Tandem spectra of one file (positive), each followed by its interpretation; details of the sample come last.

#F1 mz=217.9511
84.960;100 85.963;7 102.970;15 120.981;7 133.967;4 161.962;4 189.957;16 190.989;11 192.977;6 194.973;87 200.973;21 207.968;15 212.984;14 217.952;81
Likely inorganic or metal-containing ion. Estimated probability 0.80. Retention 33 s.

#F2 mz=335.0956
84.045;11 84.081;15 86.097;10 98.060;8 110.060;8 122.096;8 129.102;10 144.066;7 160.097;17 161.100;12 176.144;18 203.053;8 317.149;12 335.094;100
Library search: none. Formula: undetermined. Neutral losses: C5H8O4 to 203.053. Small ions: 160.097 C7H14NO3+, 129.102 C6H13N2O+, 122.096 C8H12N+, 110.060 C6H8NO+, 98.060 C5H8NO+, 86.097 C5H12N+, 84.081 C5H10N+, 84.045 C4H6NO+. Retention 40 s.

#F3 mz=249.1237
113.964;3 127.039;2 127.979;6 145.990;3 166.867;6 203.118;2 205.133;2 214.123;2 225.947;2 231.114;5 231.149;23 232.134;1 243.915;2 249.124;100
Composition C13H17N2O3+; not identified further. A better scan would help confirm this. Retention 44 s.

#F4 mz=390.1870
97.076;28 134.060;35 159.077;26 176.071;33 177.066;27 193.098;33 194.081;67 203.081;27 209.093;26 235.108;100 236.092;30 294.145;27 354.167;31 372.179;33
C16H28N3O8+; most likely C16H27N3O8 as [M+H]+. No structure assigned. A better scan would help confirm this. Estimated probability 0.84. Retention 66 s.
Chance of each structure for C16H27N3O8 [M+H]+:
25% Glu-Glu-Ile, CCC(C)C(NC(=O)C(CCC(=O)O)NC(=O)C(N)CCC(=O)O)C(=O)O
8% Glu-Glu-Leu, CC(C)CC(NC(=O)C(CCC(=O)O)NC(=O)C(N)CCC(=O)O)C(=O)O
3% Glu-Ile-Glu, CCC(C)C(NC(=O)C(N)CCC(=O)O)C(=O)NC(CCC(=O)O)C(=O)O
64% none of these

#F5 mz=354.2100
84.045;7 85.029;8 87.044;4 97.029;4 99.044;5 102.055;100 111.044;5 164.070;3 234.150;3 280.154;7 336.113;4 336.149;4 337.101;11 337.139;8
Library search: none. Tentative formulas, best first: C19H32NO3S+, score 0.55. The first would be C19H31NO3S as [M+H]+. If C19H32NO3S+: assigned ions: 102.055 C4H8NO2+, 85.029 C4H5O2+. Retention 77 s.

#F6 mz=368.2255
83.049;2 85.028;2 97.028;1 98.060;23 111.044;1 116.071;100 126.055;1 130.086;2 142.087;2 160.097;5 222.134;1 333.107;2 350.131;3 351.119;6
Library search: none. Tentative formulas, best first: C20H34NO3S+, score 0.90. The first would be C20H33NO3S as [M+H]+. If C20H34NO3S+: peaks explained: 160.097 C7H14NO3+, 116.071 C5H10NO2+, 98.060 C5H8NO+. Retention 77 s.

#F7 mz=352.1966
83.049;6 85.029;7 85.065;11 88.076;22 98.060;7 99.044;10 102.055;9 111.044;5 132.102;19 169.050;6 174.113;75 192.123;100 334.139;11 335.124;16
Main product ions: 192.123 C8H18NO4+, 174.113 C8H16NO3+. C15H30NO8+; most likely C15H29NO8 as [M+H]+. No structure assigned. Likely class: Organooxygen compounds. Estimated probability 0.89. Retention 112 s.
Chance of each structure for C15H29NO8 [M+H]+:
9% COC1COC(OC2C(C)OC(O)C(O)C2N(C)C)C(OC)C1O
6% COC1C(O)C(C)OC(OC2C(C)OC(O)C(O)C2N(C)C)C1O (in silico)
3% COC1C(OC2C(O)OC(C)C(O)C2N(C)C)OC(C)C(O)C1O (in silico)
82% none of these

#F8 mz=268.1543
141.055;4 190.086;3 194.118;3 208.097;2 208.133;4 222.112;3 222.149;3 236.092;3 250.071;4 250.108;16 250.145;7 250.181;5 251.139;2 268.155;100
Fragments: 250.145 C14H20NO3+, 208.133 C12H18NO2+, 194.118 C11H16NO2+, 141.055 C7H9O3+. Ion formula probably C14H22NO4+. Retention 158 s.

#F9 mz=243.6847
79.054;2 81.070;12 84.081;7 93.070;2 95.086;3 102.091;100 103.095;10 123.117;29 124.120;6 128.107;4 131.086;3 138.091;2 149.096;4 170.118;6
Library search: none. Formula: undetermined. Retention 168 s.

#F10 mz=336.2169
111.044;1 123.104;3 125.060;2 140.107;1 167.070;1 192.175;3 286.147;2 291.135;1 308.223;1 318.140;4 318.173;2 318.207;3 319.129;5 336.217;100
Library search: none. Formula: undetermined. Neutral losses: H2O to 318.207, CO to 308.223. Small ions: 140.107 C8H14NO+, 125.060 C7H9O2+, 111.044 C6H7O2+. Retention 170 s.

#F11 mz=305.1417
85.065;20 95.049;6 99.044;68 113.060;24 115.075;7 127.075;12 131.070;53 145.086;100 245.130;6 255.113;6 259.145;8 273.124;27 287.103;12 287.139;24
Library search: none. Tentative formulas, best first: C14H25O5S+, score 0.11. Small ions: 145.086 C7H13O3+, 131.070 C6H11O3+, 127.075 C7H11O2+, 115.075 C6H11O2+, 113.060 C6H9O2+, 99.044 C5H7O2+, 95.049 C6H7O+, 85.065 C5H9O+. Retention 180 s.

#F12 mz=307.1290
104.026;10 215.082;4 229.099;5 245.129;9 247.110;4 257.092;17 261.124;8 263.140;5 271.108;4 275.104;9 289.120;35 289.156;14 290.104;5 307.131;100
Composition C15H19N2O5+; not identified further. A better scan would help confirm this. Retention 187 s.

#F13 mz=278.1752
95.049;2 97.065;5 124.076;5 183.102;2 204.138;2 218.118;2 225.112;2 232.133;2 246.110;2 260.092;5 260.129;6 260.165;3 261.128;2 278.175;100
Fragment formulas: 260.165 C16H22NO2+, 232.133 C14H18NO2+, 218.118 C13H16NO2+, 204.138 C13H18NO+, 124.076 C7H10NO+, 97.065 C6H9O+. Ion formula probably C16H24NO3+. Estimated probability 0.81. Retention 190 s.

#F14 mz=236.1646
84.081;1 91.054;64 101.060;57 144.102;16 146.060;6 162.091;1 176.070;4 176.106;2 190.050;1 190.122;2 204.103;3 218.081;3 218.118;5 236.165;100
Main product ions: 144.102 C7H14NO2+, 101.060 C5H9O2+, 91.054 C7H7+. Composition C14H22NO2+; not identified further. Estimated probability 0.99. Retention 197 s.
Chance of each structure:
24% benzyl-(4-methoxy-4-oxobutyl)-dimethylazanium, COC(=O)CCC[N+](C)(C)Cc1ccccc1 as [M]+
5% 5-(1-phenylpropan-2-ylamino)pentanoic acid, CC(Cc1ccccc1)NCCCCC(=O)O as [M+H]+
71% none of these

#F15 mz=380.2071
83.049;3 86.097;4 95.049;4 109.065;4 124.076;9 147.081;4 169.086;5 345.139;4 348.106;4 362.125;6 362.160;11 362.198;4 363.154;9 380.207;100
Fragment formulas: 169.086 C9H13O3+, 147.081 C10H11O+, 124.076 C7H10NO+, 109.065 C7H9O+, 95.049 C6H7O+, 86.097 C5H12N+. Ion formula probably C20H30NO6+. Estimated probability 0.57. Retention 227 s.

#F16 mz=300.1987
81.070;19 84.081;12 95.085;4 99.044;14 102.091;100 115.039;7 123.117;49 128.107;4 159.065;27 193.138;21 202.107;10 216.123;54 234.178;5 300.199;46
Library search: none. Formula: undetermined. Small ions: 123.117 C9H15+, 102.091 C5H12NO+, 99.044 C5H7O2+, 84.081 C5H10N+, 81.070 C6H9+. Retention 231 s.

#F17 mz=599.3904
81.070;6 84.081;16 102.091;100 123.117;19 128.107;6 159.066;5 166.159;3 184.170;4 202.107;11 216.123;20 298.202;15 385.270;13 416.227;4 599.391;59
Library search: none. Tentative formulas, best first: C31H55N2O9+, score 0.64. If C31H55N2O9+: main product ions: 216.123 C10H18NO4+, 123.117 C9H15+, 102.091 C5H12NO+, 84.081 C5H10N+. Retention 233 s.

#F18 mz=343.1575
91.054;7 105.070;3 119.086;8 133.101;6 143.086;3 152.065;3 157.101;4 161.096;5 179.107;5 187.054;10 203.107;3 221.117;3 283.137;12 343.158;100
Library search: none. Formula: undetermined. Neutral losses: C2H4O2 to 283.137. Small ions: 157.101 C12H13+, 143.086 C11H11+, 133.101 C10H13+, 119.086 C9H11+, 105.070 C8H9+, 91.054 C7H7+. Retention 267 s.

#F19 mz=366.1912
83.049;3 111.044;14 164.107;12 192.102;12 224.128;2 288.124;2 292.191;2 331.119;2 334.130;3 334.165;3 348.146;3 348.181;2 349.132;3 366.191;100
Fragment formulas: 192.102 C11H14NO2+, 164.107 C10H14NO+, 111.044 C6H7O2+, 83.049 C5H7O+. C19H28NO6+; most likely C19H27NO6 as [M+H]+. No structure assigned. Estimated probability 0.85. Retention 272 s.

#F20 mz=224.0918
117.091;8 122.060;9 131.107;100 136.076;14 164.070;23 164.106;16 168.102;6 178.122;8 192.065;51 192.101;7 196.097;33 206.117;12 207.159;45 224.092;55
Ion formula probably C11H14NO4+. The call may need more than this one scan. Retention 289 s.

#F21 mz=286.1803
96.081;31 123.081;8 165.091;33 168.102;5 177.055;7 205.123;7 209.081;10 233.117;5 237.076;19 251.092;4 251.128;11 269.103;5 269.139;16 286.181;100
Assigned ions: 205.123 C13H17O2+, 165.091 C10H13O2+, 123.081 C8H11O+, 96.081 C6H10N+. Ion formula probably C18H24NO2+. Retention 303 s.

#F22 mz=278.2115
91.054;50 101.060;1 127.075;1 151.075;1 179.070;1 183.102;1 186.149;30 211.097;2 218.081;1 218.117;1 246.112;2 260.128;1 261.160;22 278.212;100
Fragments: 186.149 C10H20NO2+, 91.054 C7H7+. C17H28NO2+; most likely C17H28NO2 as [M]+. No structure assigned. Estimated probability 0.81. Retention 323 s.

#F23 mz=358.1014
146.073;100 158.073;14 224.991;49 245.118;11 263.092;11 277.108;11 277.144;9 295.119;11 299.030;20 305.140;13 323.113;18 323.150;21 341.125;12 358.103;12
Likely metal adduct ion. Estimated probability 0.52. Retention 324 s.

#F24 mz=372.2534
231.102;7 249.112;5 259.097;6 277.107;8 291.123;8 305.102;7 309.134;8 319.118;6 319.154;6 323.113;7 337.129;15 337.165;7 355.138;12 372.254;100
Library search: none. Formula: undetermined. Retention 329 s.

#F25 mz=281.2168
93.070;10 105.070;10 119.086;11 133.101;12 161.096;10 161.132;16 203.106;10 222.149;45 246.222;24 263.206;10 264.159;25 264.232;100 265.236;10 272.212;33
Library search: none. Formula: undetermined. Neutral losses: H2O to 263.206. Retention 333 s.

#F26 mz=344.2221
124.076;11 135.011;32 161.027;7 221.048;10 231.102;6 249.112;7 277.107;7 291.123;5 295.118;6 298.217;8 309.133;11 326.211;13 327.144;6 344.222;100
Fragment formulas: 326.211 C21H28NO2+, 298.217 C20H28NO+, 231.102 C14H15O3+, 124.076 C7H10NO+. C21H30NO3+; most likely C21H29NO3 as [M+H]+. No structure assigned. Retention 345 s.

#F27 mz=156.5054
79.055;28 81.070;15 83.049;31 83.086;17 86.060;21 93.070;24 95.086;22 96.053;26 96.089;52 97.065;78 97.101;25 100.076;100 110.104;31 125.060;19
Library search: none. Formula: undetermined. Retention 375 s.

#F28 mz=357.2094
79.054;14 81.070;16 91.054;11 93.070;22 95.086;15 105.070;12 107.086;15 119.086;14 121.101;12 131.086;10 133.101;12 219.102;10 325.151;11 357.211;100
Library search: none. Tentative formulas, best first: C22H30ClN2+, score 0.35; C19H33O4S+, score 0.13. Small ions: 133.101 C10H13+, 119.086 C9H11+, 107.086 C8H11+, 105.070 C8H9+, 95.086 C7H11+, 93.070 C7H9+, 81.070 C6H9+, 79.054 C6H7+. Retention 378 s.

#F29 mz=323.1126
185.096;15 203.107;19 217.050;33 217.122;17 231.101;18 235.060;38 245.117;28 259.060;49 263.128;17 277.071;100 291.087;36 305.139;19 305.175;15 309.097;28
Main product ions: 277.071 C14H13O6+, 259.060 C14H11O5+. C16H19O7+; most likely C16H18O7 as [M+H]+. No structure assigned. Estimated probability 0.85. Retention 389 s.

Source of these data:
Acquired on: Q Exactive
Study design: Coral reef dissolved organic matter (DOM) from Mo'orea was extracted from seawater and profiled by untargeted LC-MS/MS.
Method: Q Exactive LC-MS/MS, PPL extract
Run type: standard
Data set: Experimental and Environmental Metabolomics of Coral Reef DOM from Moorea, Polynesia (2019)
